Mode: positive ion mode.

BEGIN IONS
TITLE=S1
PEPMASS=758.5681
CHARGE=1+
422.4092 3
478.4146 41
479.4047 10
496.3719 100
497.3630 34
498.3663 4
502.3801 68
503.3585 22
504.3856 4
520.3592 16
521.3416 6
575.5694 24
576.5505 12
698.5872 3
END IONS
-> Composition C42H81NO8P+; not identified further. A better scan would help confirm this. (p = 0.90). RT = 800 s.
Peak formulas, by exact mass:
  496.3719 C25H55NO6P+

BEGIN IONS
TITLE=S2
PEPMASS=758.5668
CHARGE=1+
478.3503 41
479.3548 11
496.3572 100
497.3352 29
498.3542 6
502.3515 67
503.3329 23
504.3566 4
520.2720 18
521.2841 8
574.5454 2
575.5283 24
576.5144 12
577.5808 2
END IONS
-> Probably PC 34:2, C42H80NO8P, as [M+H]+. A better scan would help confirm this. (p = 0.71). RT = 808 s.
Peak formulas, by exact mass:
  478.3503 C28H48NO5+
  496.3572 C28H51NO4P+
  498.3542 C24H53NO7P+
  502.3515 C23H53NO8P+

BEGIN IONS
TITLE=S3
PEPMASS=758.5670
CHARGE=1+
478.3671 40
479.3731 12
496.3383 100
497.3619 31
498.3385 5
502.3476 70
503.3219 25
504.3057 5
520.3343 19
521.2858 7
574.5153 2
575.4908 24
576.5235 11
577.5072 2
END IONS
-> Ion formula probably C42H81NO8P+. A better scan would help confirm this. (p = 0.55). RT = 804 s.
Peak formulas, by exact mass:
  478.3671 C25H53NO5P+
  496.3383 C24H51NO7P+
  497.3619 C25H54O7P+
  502.3476 C23H53NO8P+
  504.3057 C25H47NO7P+

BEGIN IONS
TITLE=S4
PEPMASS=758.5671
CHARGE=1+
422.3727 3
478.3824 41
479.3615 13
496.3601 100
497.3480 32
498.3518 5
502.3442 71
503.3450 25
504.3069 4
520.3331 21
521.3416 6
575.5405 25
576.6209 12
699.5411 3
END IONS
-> Ion formula probably C42H81NO8P+. A better scan would help confirm this. RT = 813 s

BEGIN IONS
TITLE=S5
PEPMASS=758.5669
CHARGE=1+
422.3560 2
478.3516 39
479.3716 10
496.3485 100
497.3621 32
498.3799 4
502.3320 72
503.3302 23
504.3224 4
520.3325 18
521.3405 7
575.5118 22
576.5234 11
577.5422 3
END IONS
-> Ion formula probably C42H81NO8P+. A better scan would help confirm this. (p = 0.55). RT = 805 s.
Peak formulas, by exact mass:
  478.3516 C28H48NO5+
  479.3716 C29H51O5+
  497.3621 C25H54O7P+
  502.3320 C26H49NO6P+

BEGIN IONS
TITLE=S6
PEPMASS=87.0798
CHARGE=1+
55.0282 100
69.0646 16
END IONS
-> Ion formula probably C5H11O+. A better scan would help confirm this. Some main peaks are unassigned, so the spectrum may be mixed. RT = 806 s

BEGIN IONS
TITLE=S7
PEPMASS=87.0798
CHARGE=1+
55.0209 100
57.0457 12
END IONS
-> Ion formula probably C5H11O+. A better scan would help confirm this. Some main peaks are unassigned, so the spectrum may be mixed. RT = 809 s

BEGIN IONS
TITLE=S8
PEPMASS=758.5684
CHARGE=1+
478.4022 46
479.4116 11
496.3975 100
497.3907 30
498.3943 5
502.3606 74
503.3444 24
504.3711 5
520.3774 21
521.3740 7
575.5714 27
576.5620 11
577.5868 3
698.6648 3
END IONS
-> Ion formula probably C42H81NO8P+. (p = 0.62). RT = 797 s.
Peak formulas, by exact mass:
  478.4022 C26H57NO4P+
  479.4116 C30H55O4+
  496.3975 C29H54NO5+
  502.3606 C27H53NO5P+
  520.3774 C27H55NO6P+

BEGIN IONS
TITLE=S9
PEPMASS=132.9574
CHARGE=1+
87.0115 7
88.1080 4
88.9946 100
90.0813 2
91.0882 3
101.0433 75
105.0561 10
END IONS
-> Likely inorganic or metal-containing ion. A better scan would help confirm this. (p = 0.62). RT = 815 s

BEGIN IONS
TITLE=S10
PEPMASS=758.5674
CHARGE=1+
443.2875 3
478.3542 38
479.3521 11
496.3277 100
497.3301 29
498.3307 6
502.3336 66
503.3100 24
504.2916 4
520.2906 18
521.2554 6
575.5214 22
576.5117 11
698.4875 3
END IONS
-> Ion formula probably C42H81NO8P+. A better scan would help confirm this. RT = 816 s

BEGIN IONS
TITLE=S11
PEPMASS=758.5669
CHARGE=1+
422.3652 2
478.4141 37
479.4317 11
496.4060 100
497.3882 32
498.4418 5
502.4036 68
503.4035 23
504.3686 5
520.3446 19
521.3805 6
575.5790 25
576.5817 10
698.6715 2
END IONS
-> Ion formula probably C42H81NO8P+. A better scan would help confirm this. (p = 0.75). RT = 807 s.
Peak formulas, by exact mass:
  502.4036 C28H57NO4P+
  520.3446 C26H51NO7P+
  575.5790 C39H75O2+

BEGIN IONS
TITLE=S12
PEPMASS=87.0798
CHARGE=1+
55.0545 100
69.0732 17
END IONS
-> C5H11O+; most likely C5H10O as [M+H]+. No structure assigned. A better scan would help confirm this. (p = 0.87). RT = 803 s.
Peak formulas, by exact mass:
  55.0545 C4H7+ loss of CH4O
Candidates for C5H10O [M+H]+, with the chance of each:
  0.05 Pentanal, CCCCC=O
  0.04 2-Pentanone, CCCC(C)=O
  0.04 Isovaleraldehyde, CC(C)CC=O
  0.87 none of these

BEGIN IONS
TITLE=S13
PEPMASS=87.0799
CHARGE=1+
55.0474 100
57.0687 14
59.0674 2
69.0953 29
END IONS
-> Ion formula probably C5H11O+. A better scan would help confirm this. Some main peaks are unassigned, so the spectrum may be mixed. RT = 816 s

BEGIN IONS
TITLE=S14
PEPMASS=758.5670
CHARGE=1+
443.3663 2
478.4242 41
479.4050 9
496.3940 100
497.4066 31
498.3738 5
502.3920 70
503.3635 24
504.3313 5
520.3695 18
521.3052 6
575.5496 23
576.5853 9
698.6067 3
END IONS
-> A weak lead: PC 34:2, C42H80NO8P, [M+H]+. A better scan would help confirm this. (p = 0.56). RT = 810 s.
Peak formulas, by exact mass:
  478.4242 C30H56NO3+
  496.3940 C29H55NO3P+
  498.3738 C28H53NO4P+
  575.5496 C35H76O3P+

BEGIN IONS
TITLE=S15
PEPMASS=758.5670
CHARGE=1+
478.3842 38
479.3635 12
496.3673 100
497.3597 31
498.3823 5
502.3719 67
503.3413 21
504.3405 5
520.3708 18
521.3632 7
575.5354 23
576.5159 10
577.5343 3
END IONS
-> Probably PC 34:2, C42H80NO8P, as [M+H]+. A better scan would help confirm this. (p = 0.71). RT = 806 s.
Peak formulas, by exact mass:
  479.3635 C29H52O3P+
  497.3597 C25H54O7P+
  504.3405 C26H51NO6P+
  521.3632 C27H54O7P+

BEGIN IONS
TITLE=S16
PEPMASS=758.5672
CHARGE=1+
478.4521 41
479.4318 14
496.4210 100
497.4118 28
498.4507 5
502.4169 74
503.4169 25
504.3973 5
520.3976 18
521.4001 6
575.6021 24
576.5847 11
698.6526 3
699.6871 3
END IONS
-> Ion formula probably C42H81NO8P+. A better scan would help confirm this. (p = 0.86). RT = 814 s.
Peak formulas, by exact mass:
  497.4118 C30H58O3P+
  498.4507 C30H60NO4+
  520.3976 C31H54NO5+

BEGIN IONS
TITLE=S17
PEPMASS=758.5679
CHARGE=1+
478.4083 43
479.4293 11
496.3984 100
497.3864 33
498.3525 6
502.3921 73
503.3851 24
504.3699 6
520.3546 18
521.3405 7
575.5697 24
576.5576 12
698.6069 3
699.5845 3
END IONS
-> Ion formula probably C42H81NO8P+. (p = 0.51). RT = 796 s.
Peak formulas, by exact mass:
  496.3984 C29H54NO5+
  498.3525 C24H53NO7P+
  503.3851 C28H56O5P+

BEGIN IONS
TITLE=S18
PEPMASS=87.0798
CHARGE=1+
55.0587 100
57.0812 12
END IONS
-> Ion formula probably C5H11O+. A better scan would help confirm this. Some main peaks are unassigned, so the spectrum may be mixed. RT = 814 s

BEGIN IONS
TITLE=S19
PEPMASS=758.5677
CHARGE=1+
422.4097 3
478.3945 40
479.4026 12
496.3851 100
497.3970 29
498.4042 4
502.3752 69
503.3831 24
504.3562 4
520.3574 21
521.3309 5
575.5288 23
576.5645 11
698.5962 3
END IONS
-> Composition C42H81NO8P+; not identified further. A better scan would help confirm this. RT = 798 s

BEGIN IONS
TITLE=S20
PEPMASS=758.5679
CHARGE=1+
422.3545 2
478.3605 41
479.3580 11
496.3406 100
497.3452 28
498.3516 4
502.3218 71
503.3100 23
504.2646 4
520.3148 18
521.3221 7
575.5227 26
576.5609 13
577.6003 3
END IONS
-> Ion formula probably C42H81NO8P+. A better scan would help confirm this. (p = 0.61). RT = 801 s.
Peak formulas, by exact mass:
  496.3406 C24H51NO7P+
  498.3516 C24H53NO7P+
  503.3100 C26H48O7P+
  521.3221 C26H50O8P+

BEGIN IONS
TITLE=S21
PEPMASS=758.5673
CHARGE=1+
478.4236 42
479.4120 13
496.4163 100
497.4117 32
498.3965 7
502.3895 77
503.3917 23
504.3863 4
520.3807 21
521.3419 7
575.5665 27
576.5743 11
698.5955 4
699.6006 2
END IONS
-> Probably PC 34:2, C42H80NO8P, as [M+H]+. A better scan would help confirm this. (p = 0.81). RT = 815 s.
Peak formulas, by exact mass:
  478.4236 C30H56NO3+
  479.4120 C30H55O4+
  496.4163 C26H59NO5P+
  497.4117 C30H58O3P+
  498.3965 C25H57NO6P+
  576.5743 C38H74NO2+

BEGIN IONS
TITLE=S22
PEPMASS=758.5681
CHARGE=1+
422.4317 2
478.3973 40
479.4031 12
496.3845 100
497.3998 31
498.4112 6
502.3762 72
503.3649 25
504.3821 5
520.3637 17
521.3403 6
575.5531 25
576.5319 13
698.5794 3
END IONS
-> Ion formula probably C42H81NO8P+. A better scan would help confirm this. RT = 802 s

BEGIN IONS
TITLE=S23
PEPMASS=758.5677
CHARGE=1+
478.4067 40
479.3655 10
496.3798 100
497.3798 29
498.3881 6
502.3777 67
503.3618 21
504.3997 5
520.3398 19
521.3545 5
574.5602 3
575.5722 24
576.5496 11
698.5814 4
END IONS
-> A weak lead: PC 34:2, C42H80NO8P, [M+H]+. A better scan would help confirm this. (p = 0.57). RT = 795 s.
Peak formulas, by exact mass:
  479.3655 C29H52O3P+
  498.3881 C25H57NO6P+
  520.3398 C26H51NO7P+

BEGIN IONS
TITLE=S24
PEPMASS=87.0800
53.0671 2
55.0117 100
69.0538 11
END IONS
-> Ion formula probably C5H11O+. A better scan would help confirm this. Some main peaks are unassigned, so the spectrum may be mixed. RT = 793 s

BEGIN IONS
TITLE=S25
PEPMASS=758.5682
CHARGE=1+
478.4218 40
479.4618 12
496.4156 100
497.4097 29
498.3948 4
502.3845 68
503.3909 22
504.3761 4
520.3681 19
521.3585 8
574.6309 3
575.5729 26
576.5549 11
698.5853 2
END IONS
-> Ion formula probably C42H81NO8P+. A better scan would help confirm this. (p = 0.83). RT = 799 s.
Peak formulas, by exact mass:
  496.4156 C26H59NO5P+
  497.4097 C30H58O3P+
  498.3948 C25H57NO6P+
  521.3585 C27H54O7P+
  576.5549 C41H70N+

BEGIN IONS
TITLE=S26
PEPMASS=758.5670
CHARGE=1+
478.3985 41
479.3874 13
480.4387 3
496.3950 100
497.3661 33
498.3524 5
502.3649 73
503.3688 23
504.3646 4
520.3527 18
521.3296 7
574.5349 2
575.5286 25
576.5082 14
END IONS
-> A weak lead: PC 34:2, C42H80NO8P, [M+H]+. A better scan would help confirm this. (p = 0.54). RT = 812 s.
Peak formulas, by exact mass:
  478.3985 C26H57NO4P+
  479.3874 C26H56O5P+
  498.3524 C24H53NO7P+
  502.3649 C27H53NO5P+

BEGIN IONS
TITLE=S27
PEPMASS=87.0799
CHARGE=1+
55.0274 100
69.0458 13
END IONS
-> Composition C5H11O+; not identified further. A better scan would help confirm this. Some main peaks are unassigned, so the spectrum may be mixed. RT = 797 s

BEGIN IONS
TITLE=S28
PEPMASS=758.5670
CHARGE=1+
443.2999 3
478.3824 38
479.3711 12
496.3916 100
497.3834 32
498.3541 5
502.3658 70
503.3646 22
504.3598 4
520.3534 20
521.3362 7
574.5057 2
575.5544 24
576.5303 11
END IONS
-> A weak lead: PC 34:2, C42H80NO8P, [M+H]+. (p = 0.50). RT = 808 s.
Peak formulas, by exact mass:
  479.3711 C29H51O5+
  496.3916 C29H55NO3P+
  498.3541 C24H53NO7P+
  502.3658 C27H53NO5P+
  575.5544 C35H76O3P+

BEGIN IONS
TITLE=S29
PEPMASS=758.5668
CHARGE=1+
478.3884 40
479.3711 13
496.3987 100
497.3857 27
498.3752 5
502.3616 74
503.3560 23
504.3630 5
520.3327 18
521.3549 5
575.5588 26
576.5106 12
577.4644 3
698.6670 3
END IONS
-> Ion formula probably C42H81NO8P+. (p = 0.51). RT = 809 s.
Peak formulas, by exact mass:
  478.3884 C29H52NO4+
  479.3711 C29H51O5+
  496.3987 C29H54NO5+
  502.3616 C27H53NO5P+

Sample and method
Organism: Homo sapiens
MS platform: LTQ Orbitrap Velos (Thermo Scientific)
Preparation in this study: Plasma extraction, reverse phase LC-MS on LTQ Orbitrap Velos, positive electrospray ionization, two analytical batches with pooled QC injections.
Material: maternal plasma
Data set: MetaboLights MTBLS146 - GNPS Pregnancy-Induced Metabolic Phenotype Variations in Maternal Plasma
Tags: Homo sapiens
Repository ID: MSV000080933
